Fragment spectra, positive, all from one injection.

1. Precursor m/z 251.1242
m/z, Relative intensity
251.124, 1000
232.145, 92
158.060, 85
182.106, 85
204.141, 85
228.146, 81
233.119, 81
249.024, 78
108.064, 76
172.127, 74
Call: Best ion formula, uncertain: C12H20NaO4+. Another ion of the same compound would help confirm this. Observed at 2.2 min.

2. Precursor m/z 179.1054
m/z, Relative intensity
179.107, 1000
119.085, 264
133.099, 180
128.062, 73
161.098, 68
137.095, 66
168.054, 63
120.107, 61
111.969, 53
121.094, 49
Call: C11H15O2+; most likely C11H14O2 as [M+H]+. No structure assigned. Observed at 2.4 min.

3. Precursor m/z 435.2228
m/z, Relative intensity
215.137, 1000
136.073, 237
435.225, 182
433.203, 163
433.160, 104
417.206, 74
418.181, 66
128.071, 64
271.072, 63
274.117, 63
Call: C21H31N4O6+; most likely C21H30N4O6 as [M+H]+. No structure assigned. A better scan would help confirm this. (p = 0.71). Observed at 2.0 min.
Ranked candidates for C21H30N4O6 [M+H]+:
  CC(C)C(NC(=O)C1CCCN1C(=O)C(Cc1ccc(O)cc1)NC(=O)CN)C(=O)O (in silico), p=0.07
  CC(C)C(NC(=O)C1CCCN1C(=O)CNC(=O)C(N)Cc1ccc(O)cc1)C(=O)O (in silico), p=0.03
  not listed, p=0.90
Assigned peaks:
  128.071: C6H10NO2+
  215.137: C10H19N2O3+
  274.117: C14H16N3O3+
  435.225: C21H31N4O6+ (precursor)

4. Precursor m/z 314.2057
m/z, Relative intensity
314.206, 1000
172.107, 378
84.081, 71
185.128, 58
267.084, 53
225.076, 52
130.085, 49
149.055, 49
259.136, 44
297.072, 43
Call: Small ions: 84.081 C5H10N+. Commonly read as 84.081 (lysine or pipecolate immonium), though other structures fit. Observed at 2.5 min.

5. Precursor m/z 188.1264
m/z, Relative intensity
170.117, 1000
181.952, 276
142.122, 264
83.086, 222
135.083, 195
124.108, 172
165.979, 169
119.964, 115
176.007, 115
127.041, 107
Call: C9H18NO3+; most likely C9H17NO3 as [M+H]+. No structure assigned. Class: Fatty Acyls. A better scan would help confirm this. (p = 0.89). Observed at 2.2 min.
Ranked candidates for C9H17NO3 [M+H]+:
  9-amino-9-oxononanoic acid, NC(=O)CCCCCCCC(=O)O, p=0.28
  3-(2-amino-2-oxoethyl)-5-methylhexanoic acid, CC(C)CC(CC(N)=O)CC(=O)O, p=0.05
  not listed, p=0.67
Assigned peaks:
  83.086: C6H11+
  142.122: C8H16NO+ loss of CH2O2
  170.117: C9H16NO2+ loss of H2O

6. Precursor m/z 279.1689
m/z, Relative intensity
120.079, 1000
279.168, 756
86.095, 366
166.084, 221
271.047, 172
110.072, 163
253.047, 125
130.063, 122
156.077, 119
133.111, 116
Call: C15H23N2O3+; most likely C15H22N2O3 as [M+H]+. No structure assigned. A better scan would help confirm this. (p = 0.79). Observed at 2.4 min.
Assigned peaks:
  86.095: C5H12N+
  120.079: C8H10N+
  166.084: C9H12NO2+
  279.168: C15H23N2O3+ (precursor)

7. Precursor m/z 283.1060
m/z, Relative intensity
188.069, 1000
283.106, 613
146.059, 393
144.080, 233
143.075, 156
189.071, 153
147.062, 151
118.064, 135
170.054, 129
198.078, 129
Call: Best ion formula, uncertain: C16H15N2O3+. (p = 0.58). Observed at 2.0 min.
Assigned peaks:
  118.064: C8H8N+
  144.080: C10H10N+
  146.059: C9H8NO+
  188.069: C11H10NO2+ loss of C5H5NO
  198.078: C12H10N2O+•
  283.106: C16H15N2O3+ (precursor)

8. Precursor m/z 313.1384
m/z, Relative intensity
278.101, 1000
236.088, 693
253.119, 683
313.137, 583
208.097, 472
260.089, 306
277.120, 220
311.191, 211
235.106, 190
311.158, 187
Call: Best ion formula, uncertain: C14H21N2O6+. A better scan would help confirm this. Observed at 2.0 min.

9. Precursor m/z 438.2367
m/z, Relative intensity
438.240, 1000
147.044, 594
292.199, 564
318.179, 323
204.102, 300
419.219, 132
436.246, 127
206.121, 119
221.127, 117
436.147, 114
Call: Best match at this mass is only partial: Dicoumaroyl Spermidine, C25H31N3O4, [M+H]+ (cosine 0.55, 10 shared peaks). Observed at 2.5 min.

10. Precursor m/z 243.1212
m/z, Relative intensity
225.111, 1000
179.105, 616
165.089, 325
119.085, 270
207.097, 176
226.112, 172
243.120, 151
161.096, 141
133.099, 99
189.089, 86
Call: Best ion formula, uncertain: C12H19O5+. Another ion of the same compound would help confirm this. (p = 0.90). Observed at 2.4 min.
Assigned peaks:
  119.085: C9H11+
  161.096: C11H13O+ loss of CH6O4
  179.105: C11H15O2+ loss of CH2O2 + H2O
  225.111: C12H17O4+ loss of H2O
  243.120: C12H19O5+ (precursor)

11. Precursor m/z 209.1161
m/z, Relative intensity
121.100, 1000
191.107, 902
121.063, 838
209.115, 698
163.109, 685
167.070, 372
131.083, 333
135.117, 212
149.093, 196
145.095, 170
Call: C12H17O3+; most likely C12H16O3 as [M+H]+. No structure assigned. (p = 0.81). Observed at 2.3 min.
Assigned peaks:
  121.063: C8H9O+ loss of C4H8O2
  121.100: C9H13+ loss of C3H4O3
  167.070: C9H11O3+ loss of C3H6
  191.107: C12H15O2+ loss of H2O
  209.115: C12H17O3+ (precursor)

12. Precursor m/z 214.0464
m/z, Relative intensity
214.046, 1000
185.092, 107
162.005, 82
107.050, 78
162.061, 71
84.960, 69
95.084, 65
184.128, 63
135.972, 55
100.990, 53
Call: The ion is C10H9NNaO3+. Another ion of the same compound would help confirm this. Observed at 2.1 min.

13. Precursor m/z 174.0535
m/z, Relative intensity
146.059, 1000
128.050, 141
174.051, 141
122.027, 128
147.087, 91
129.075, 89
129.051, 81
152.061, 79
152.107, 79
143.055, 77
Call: The ion is C10H8NO2+. A better scan would help confirm this. (p = 0.95). Observed at 2.1 min.
Ranked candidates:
  (2-oxo-2,3-dihydro-1H-indol-3-yl)acetic acid, O=C(O)CC1C(O)=Nc2ccccc21 as [M+H-H2O]+, p=0.23
  N-Phenylmaleimide, O=C1C=CC(=O)N1c1ccccc1 as [M+H]+, p=0.04
  not listed, p=0.73
Assigned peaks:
  146.059: C9H8NO+ loss of CO

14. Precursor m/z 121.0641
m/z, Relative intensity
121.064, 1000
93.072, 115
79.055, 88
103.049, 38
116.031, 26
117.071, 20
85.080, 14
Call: The ion is C8H9O+. A better scan would help confirm this. Observed at 2.3 min.

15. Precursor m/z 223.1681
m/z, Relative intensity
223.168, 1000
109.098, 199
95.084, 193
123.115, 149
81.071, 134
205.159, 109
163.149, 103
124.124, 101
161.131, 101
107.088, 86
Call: The ion is C14H23O2+. Observed at 2.3 min.

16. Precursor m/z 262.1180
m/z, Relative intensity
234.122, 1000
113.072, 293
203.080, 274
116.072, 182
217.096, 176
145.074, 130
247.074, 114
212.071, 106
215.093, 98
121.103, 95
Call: [M+H]+ of C13H15N3O3; best candidate, uncertain: Imazapyr, CC(C)C1(C)NC(c2ncccc2C(=O)O)=NC1=O. Class: Carboxylic acids and derivatives. (p = 0.57). Observed at 2.0 min.
Ranked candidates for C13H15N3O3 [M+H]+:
  Imazapyr, CC(C)C1(C)NC(c2ncccc2C(=O)O)=NC1=O, p=0.57
  5-isopropyl-5-methyl-2-(2-nitrophenyl)-1H-imidazol-4-one, CC(C)C1(C)NC(c2ccccc2[N+](=O)[O-])=NC1=O, p=0.03
  not listed, p=0.40
Assigned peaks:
  145.074: C9H9N2+
  203.080: C11H11N2O2+ loss of C2H5NO
  217.096: C12H13N2O2+ loss of CH3NO
  234.122: C12H16N3O2+ loss of CO

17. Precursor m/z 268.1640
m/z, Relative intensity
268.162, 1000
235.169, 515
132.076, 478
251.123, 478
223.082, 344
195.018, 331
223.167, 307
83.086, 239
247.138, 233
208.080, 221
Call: Small ions: 83.086 C6H11+. Observed at 2.2 min.

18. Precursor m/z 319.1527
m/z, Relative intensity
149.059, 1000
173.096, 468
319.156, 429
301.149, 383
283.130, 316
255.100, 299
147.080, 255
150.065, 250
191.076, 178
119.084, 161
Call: C18H23O5+; most likely C18H22O5 as [M+H]+. No structure assigned. (p = 0.79). Observed at 2.2 min.
Ranked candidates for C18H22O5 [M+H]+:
  Laurycolactone A, CC1=CC(=O)C2(C)C1CC(=O)C1(C)C3C(=O)OC(C3C)C(O)C21, p=0.05
  6-Hydroxyenterodiol, OCC(Cc1cccc(O)c1)C(CO)Cc1cc(O)ccc1O, p=0.04
  4-Hydroxyenterodiol, OCC(Cc1cccc(O)c1)C(CO)Cc1ccc(O)c(O)c1, p=0.04
  not listed, p=0.87
Assigned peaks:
  119.084: C9H11+
  147.080: C10H11O+
  149.059: C9H9O2+
  173.096: C12H13O+
  255.100: C16H15O3+ loss of C2H8O2
  283.130: C18H19O3+ loss of 2 H2O
  319.156: C18H23O5+ (precursor)

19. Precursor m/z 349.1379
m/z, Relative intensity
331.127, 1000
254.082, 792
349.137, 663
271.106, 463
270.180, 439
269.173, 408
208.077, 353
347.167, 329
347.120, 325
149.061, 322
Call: Precursor loses H2O to 331.127. Observed at 2.1 min.

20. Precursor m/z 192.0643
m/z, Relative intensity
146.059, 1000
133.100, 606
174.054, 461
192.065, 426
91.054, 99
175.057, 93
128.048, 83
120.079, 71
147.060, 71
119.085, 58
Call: Likely (2-oxo-2,3-dihydro-1H-indol-3-yl)acetic acid, O=C(O)CC1C(O)=Nc2ccccc21 (C10H9NO3, [M+H]+). Class: Indoles and derivatives. A better scan would help confirm this. (p = 0.73). Observed at 2.2 min.
Ranked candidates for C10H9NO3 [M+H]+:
  (2-oxo-2,3-dihydro-1H-indol-3-yl)acetic acid, O=C(O)CC1C(O)=Nc2ccccc21, p=0.73
  4-hydroxy-1,2-dihydroquinoline-2-carboxylic acid, O=C(O)C1C=C(O)c2ccccc2N1, p=0.03
  not listed, p=0.24
Assigned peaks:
  91.054: C7H7+ benzyl/tropylium
  120.079: C8H10N+ loss of C2O3
  128.048: C9H6N+ loss of CH2O2 + H2O
  146.059: C9H8NO+ loss of CH2O2
  174.054: C10H8NO2+ loss of H2O
  192.065: C10H10NO3+ (precursor)

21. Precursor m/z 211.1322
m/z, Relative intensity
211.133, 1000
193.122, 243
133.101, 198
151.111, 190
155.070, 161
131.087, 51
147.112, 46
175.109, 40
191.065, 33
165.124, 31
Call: Precursor loses H2O to 193.122, C4H8 to 155.070, C2H4O2 to 151.111. Formula candidates: C12H19O3+ (43% of fragment height). The first would be C12H18O3 as [M+H]+. If C12H19O3+: main product ions: 193.122 C12H17O2+, 155.070 C8H11O3+, 151.111 C10H15O+, 133.101 C10H13+. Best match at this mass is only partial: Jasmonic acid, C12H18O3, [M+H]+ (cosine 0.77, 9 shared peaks). Observed at 2.2 min.

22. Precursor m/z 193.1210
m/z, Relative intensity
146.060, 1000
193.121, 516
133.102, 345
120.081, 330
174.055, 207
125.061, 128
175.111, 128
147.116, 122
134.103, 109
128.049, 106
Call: Precursor loses H2O to 175.111, CH2O2 to 147.116. Small ions: 147.116 C11H15+, 120.081 C8H10N+. Commonly read as 120.081 (phenylalanine immonium), though other structures fit. Observed at 2.2 min.

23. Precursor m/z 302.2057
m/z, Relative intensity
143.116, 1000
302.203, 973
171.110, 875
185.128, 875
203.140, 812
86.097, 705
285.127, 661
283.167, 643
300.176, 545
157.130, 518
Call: Small ions: 86.097 C5H12N+. Commonly read as 86.097 (leucine or isoleucine immonium), though other structures fit. Observed at 2.0 min.

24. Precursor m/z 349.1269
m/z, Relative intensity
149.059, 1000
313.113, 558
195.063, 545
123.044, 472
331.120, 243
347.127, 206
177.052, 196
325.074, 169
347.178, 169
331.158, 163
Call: Best ion formula, uncertain: C18H21O7+. Observed at 2.2 min.

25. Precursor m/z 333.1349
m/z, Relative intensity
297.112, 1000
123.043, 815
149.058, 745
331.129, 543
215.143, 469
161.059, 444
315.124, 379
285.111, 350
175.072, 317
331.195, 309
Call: Precursor loses H2O to 315.124, 2 H2O to 297.112. Observed at 2.0 min.

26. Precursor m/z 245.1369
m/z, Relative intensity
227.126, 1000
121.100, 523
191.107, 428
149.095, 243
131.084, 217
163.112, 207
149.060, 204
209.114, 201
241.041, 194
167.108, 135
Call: Best ion formula, uncertain: C12H21O5+. (p = 0.84). Observed at 2.4 min.
Assigned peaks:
  121.100: C9H13+
  131.084: C10H11+
  149.060: C9H9O2+ loss of C3H12O3
  149.095: C10H13O+ loss of C2H8O4
  191.107: C12H15O2+ loss of 3 H2O
  227.126: C12H19O4+ loss of H2O

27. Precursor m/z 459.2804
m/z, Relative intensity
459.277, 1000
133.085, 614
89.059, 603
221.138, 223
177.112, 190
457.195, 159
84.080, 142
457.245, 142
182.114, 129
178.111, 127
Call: Small ions: 89.059 C4H9O2+, 84.080 C5H10N+. Commonly read as 89.059 (polyethylene glycol unit), 84.080 (lysine or pipecolate immonium), though other structures fit. Observed at 2.4 min.

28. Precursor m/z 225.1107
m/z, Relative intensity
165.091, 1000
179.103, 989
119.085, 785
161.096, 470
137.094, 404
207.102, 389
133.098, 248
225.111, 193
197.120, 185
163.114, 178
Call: The ion is C12H17O4+. A better scan would help confirm this. Observed at 2.4 min.

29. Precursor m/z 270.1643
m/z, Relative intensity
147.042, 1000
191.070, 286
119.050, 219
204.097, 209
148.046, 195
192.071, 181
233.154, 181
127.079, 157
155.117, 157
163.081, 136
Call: Not annotated. Observed at 2.2 min.

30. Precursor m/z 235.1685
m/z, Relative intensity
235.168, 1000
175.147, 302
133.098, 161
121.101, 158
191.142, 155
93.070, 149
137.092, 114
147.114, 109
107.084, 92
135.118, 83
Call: The ion is C15H23O2+. Observed at 2.3 min.

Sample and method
Species: Mus musculus
MS platform: maXis
Study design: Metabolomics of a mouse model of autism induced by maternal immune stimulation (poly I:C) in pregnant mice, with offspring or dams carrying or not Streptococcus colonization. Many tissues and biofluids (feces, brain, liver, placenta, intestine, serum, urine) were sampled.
This injection: material: feces
Dataset: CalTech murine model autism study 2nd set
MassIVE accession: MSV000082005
